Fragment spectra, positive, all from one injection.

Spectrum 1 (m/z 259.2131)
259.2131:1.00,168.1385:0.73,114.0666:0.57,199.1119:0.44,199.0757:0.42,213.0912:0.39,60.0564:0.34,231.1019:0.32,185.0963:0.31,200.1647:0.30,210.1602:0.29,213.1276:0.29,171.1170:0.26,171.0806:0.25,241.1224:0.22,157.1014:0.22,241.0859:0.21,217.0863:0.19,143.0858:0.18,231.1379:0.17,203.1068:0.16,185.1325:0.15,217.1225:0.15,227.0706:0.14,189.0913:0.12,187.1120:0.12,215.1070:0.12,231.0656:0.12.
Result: Small ions: 168.1385 C10H18NO+, 114.0666 C4H8N3O+. tR 418 s.

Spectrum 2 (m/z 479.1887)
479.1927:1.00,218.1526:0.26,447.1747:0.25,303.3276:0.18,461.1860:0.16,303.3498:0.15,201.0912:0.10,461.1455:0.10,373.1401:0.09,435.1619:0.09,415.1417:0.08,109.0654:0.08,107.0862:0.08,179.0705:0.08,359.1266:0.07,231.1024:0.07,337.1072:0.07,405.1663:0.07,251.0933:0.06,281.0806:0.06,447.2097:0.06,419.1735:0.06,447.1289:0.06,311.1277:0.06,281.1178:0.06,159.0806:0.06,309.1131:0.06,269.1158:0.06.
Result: Small ions: 109.0654 C7H9O+, 107.0862 C8H11+. tR 446 s.

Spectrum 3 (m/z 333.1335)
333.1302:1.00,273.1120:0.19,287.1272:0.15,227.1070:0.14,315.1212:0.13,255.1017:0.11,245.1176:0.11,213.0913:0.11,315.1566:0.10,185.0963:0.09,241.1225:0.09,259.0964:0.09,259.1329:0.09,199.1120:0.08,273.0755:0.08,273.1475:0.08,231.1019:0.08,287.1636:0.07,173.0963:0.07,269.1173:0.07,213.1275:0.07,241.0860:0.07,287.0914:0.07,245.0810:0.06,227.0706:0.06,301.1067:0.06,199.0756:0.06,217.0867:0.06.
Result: Mass differences fit C2H6O to 287.0914, C2H4O2 to 273.1120, CH2O2 + H2O to 269.1173, C2H2O3 to 259.1329. tR 455 s.

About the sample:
Listed for the study as a whole: Synechococcus, environmental samples
MS platform: Orbitrap QExactive HF
Preparation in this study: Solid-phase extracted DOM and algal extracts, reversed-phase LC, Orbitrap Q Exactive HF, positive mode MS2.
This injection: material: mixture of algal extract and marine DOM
Title: DOM Interlab-LCMS 2021 - lab15
Tags: DOM, Interlab Study
